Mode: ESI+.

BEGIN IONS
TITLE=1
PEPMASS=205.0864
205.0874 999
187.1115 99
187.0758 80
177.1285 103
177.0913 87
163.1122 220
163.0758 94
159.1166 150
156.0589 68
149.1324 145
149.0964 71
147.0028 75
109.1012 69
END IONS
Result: Precursor loses H2O to 187.0758, CO to 177.0913, C2H2O to 163.0758. Ion formula probably C12H13O3+. This scan alone may not settle the call. Elutes at 6.8 min.

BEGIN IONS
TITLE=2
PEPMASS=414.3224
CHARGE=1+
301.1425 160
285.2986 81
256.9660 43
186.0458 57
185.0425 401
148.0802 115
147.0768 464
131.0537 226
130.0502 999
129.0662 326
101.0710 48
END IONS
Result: Tentatively Glu-C18:0, CCCCCCCCCCCCCCCCCC(=O)NC(CCC(=O)O)C(=O)O or a related isomer (C23H43NO5, [M+H]+). Elutes at 6.9 min.

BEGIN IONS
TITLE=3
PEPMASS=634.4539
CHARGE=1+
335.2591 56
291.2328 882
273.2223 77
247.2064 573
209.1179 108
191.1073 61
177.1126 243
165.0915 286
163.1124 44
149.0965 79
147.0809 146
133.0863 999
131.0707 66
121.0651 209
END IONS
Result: [M+NH4]+ of C33H60O10; best candidate, uncertain: Nonoxynol-9, CCCCCCCCCc1ccc(OCCOCCOCCOCCOCCOCCOCCOCCOCCO)cc1. Estimated probability 0.52. Elutes at 6.4 min.
Ranked candidates for C33H60O10 [M+NH4]+: Nonoxynol-9, CCCCCCCCCc1ccc(OCCOCCOCCOCCOCCOCCOCCOCCOCCO)cc1 0.52; CCC(C)CCC(CC)c1ccc(OCCOCCOCCOCCOCCOCCOCCOCCOCCO)cc1 0.07; CCC(C)CC(C)(CC)c1ccc(OCCOCCOCCOCCOCCOCCOCCOCCOCCO)cc1 0.06; CCCCCCC(C)(C)c1ccc(OCCOCCOCCOCCOCCOCCOCCOCCOCCO)cc1 0.05; not listed 0.30

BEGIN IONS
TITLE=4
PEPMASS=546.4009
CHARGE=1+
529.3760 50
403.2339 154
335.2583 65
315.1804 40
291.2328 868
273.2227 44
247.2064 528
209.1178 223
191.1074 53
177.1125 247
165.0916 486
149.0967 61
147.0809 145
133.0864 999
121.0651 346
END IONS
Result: Tentatively CCCCCCCCCc1ccc(OCCOCCOCCOCCOCCOCCOCCO)cc1 or a related isomer (C29H52O8, [M+NH4]+). Estimated probability 0.51. Elutes at 6.7 min.
Ranked candidates for C29H52O8 [M+NH4]+: CCCCCCCCCc1ccc(OCCOCCOCCOCCOCCOCCOCCO)cc1 0.21; CCCCCCC(C)(C)c1ccc(OCCOCCOCCOCCOCCOCCOCCO)cc1 0.17; not listed 0.62

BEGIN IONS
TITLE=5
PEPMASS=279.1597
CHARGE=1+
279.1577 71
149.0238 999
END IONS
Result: Tentatively Dibutyl phthalate, CCCCOC(=O)c1ccccc1C(=O)OCCCC or a related isomer (C16H22O4, [M+H]+). Likely class: Benzene and substituted derivatives. Estimated probability 0.51. Elutes at 6.7 min.
Ranked candidates for C16H22O4 [M+H]+: Dibutyl phthalate, CCCCOC(=O)c1ccccc1C(=O)OCCCC 0.51; Diisobutyl phthalate, CC(C)COC(=O)c1ccccc1C(=O)OCC(C)C 0.07; MEHP, CCCCC(CC)COC(=O)c1ccccc1C(=O)O 0.05; not listed 0.37

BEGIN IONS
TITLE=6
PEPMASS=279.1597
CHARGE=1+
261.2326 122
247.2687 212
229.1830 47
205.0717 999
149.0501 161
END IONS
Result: Ion formula C16H23O4+; adduct and structure open. This scan alone may not settle the call. Some main peaks are unassigned, so the spectrum may be mixed. Elutes at 6.8 min.

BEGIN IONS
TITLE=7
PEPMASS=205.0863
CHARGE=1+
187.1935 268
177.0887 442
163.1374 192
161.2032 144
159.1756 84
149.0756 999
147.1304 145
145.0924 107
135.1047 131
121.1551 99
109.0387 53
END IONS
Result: Ion formula probably C12H13O3+. This scan alone may not settle the call. Some main peaks are unassigned, so the spectrum may be mixed. Elutes at 6.6 min.

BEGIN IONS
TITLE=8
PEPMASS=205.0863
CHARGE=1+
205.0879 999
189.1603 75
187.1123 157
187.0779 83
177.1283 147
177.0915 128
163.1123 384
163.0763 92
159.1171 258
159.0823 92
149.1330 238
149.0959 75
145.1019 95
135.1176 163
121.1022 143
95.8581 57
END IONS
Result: Precursor loses CO to 177.0915, C2H2O to 163.0763. Ion formula probably C12H13O3+. This scan alone may not settle the call. Elutes at 6.6 min.

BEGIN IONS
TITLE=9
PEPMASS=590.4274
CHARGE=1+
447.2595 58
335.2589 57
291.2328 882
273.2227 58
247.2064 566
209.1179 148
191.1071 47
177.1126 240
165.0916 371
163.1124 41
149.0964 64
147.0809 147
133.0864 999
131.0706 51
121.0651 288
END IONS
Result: Tentatively CCCCCCCCCc1ccc(OCCOCCOCCOCCOCCOCCOCCOCCO)cc1 or a related isomer (C31H56O9, [M+NH4]+). Estimated probability 0.52. Elutes at 6.6 min.
Ranked candidates for C31H56O9 [M+NH4]+: CCCCCCCCCc1ccc(OCCOCCOCCOCCOCCOCCOCCOCCO)cc1 0.32; CCCCCCC(C)(C)c1ccc(OCCOCCOCCOCCOCCOCCOCCOCCO)cc1 0.06; CCC(C)CCC(CC)c1ccc(OCCOCCOCCOCCOCCOCCOCCOCCO)cc1 0.04; CCCCC(CCCC)c1ccc(OCCOCCOCCOCCOCCOCCOCCOCCO)cc1 0.04; CCCCCC(C)(CC)c1ccc(OCCOCCOCCOCCOCCOCCOCCOCCO)cc1 0.03; not listed 0.51

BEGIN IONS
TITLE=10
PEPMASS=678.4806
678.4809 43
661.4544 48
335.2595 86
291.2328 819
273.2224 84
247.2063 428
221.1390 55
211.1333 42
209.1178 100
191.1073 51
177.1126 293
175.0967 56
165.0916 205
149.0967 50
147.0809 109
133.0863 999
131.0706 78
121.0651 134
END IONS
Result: Tentatively CCCCCCCCCc1ccc(OCCOCCOCCOCCOCCOCCOCCOCCOCCOCCO)cc1 or a related isomer (C35H64O11, [M+NH4]+). Likely class: Phenol ethers. Estimated probability 0.53. Elutes at 6.5 min.
Ranked candidates for C35H64O11 [M+NH4]+: CCCCCCCCCc1ccc(OCCOCCOCCOCCOCCOCCOCCOCCOCCOCCO)cc1 0.34; CC(C)CC(C)CC(C)c1ccc(OCCOCCOCCOCCOCCOCCOCCOCCOCCOCCO)cc1 0.06; CCC(C)CCC(CC)c1ccc(OCCOCCOCCOCCOCCOCCOCCOCCOCCOCCO)cc1 0.06; CCCCCCC(C)(C)c1ccc(OCCOCCOCCOCCOCCOCCOCCOCCOCCOCCO)cc1 0.04; CC(C)CCCCCCc1ccc(OCCOCCOCCOCCOCCOCCOCCOCCOCCOCCO)cc1 0.03; not listed 0.47

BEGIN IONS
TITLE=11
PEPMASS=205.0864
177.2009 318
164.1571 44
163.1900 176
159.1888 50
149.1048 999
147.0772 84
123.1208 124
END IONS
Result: Ion formula C12H13O3+; adduct and structure open. This scan alone may not settle the call. Some main peaks are unassigned, so the spectrum may be mixed. Elutes at 6.8 min.

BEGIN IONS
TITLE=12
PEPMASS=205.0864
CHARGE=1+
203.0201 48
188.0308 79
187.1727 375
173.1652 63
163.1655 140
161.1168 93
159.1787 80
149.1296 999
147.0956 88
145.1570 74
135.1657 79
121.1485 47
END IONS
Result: Ion formula probably C12H13O3+. This scan alone may not settle the call. Some main peaks are unassigned, so the spectrum may be mixed. Elutes at 6.5 min.

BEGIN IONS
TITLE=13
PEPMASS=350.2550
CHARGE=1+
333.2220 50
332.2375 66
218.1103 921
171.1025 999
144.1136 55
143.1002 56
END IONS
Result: By mass alone: 144.1136 C6H14N3O+. No formula scored well. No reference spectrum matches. Elutes at 7.1 min.

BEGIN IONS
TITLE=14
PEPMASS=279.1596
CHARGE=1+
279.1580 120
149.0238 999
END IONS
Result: Tentatively Dibutyl phthalate, CCCCOC(=O)c1ccccc1C(=O)OCCCC or a related isomer (C16H22O4, [M+H]+). Likely class: Benzene and substituted derivatives. Estimated probability 0.52. Elutes at 7.0 min.
Ranked candidates for C16H22O4 [M+H]+: Dibutyl phthalate, CCCCOC(=O)c1ccccc1C(=O)OCCCC 0.52; Diisobutyl phthalate, CC(C)COC(=O)c1ccccc1C(=O)OCC(C)C 0.07; MEHP, CCCCC(CC)COC(=O)c1ccccc1C(=O)O 0.05; not listed 0.36

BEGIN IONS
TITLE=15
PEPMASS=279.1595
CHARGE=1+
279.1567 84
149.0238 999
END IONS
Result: C16H23O4+; most likely C16H22O4 as [M+H]+. No structure assigned. Likely class: Benzene and substituted derivatives. Estimated probability 0.89. Elutes at 6.5 min.
Ranked candidates for C16H22O4 [M+H]+: Dibutyl phthalate, CCCCOC(=O)c1ccccc1C(=O)OCCCC 0.17; Diisobutyl phthalate, CC(C)COC(=O)c1ccccc1C(=O)OCC(C)C 0.07; Octyl hydrogen phthalate, CCCCCCCCOC(=O)c1ccccc1C(=O)O 0.06; not listed 0.70

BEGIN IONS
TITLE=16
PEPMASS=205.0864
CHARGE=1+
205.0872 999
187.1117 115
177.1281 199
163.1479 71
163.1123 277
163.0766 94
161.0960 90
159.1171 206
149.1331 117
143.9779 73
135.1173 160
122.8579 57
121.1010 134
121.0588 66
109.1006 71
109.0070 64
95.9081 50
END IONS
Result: Precursor loses C2H2O to 163.0766, CO2 to 161.0960. Ion formula probably C12H13O3+. This scan alone may not settle the call. Elutes at 6.5 min.

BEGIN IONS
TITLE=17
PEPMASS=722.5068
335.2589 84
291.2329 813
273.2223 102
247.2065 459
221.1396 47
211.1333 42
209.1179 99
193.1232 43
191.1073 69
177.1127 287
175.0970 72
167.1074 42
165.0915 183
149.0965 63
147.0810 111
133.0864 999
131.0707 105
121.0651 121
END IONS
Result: Tentatively CCCCCCCCCc1ccc(OCCOCCOCCOCCOCCOCCOCCOCCOCCOCCOCCO)cc1 or a related isomer (C37H68O12, [M+NH4]+). Likely class: Phenol ethers. Estimated probability 0.53. Elutes at 6.4 min.
Ranked candidates for C37H68O12 [M+NH4]+: CCCCCCCCCc1ccc(OCCOCCOCCOCCOCCOCCOCCOCCOCCOCCOCCO)cc1 0.39; CCCCCCC(C)(C)c1ccc(OCCOCCOCCOCCOCCOCCOCCOCCOCCOCCOCCO)cc1 0.05; CCC(C)CCC(CC)c1ccc(OCCOCCOCCOCCOCCOCCOCCOCCOCCOCCOCCO)cc1 0.05; CCCCCC(C)(CC)c1ccc(OCCOCCOCCOCCOCCOCCOCCOCCOCCOCCOCCO)cc1 0.04; not listed 0.47

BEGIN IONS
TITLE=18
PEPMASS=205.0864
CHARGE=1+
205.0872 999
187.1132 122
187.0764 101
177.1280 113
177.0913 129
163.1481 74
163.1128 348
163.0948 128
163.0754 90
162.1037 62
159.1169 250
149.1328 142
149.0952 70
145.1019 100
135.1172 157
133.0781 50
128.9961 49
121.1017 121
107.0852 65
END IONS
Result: Precursor loses H2O to 187.0764, CO to 177.0913, C2H2O to 163.0754. Ion formula probably C12H13O3+. This scan alone may not settle the call. Elutes at 7.0 min.

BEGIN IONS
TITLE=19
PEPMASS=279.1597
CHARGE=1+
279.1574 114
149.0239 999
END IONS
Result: Tentatively Dibutyl phthalate, CCCCOC(=O)c1ccccc1C(=O)OCCCC or a related isomer (C16H22O4, [M+H]+). Estimated probability 0.51. Elutes at 7.2 min.
Ranked candidates for C16H22O4 [M+H]+: Dibutyl phthalate, CCCCOC(=O)c1ccccc1C(=O)OCCCC 0.51; Diisobutyl phthalate, CC(C)COC(=O)c1ccccc1C(=O)OCC(C)C 0.07; MEHP, CCCCC(CC)COC(=O)c1ccccc1C(=O)O 0.05; not listed 0.37

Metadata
Acquired on: LTQ Velos ETD
Run type: pooled QC
Method: lipidomics LC-MS/MS positive mode
Study: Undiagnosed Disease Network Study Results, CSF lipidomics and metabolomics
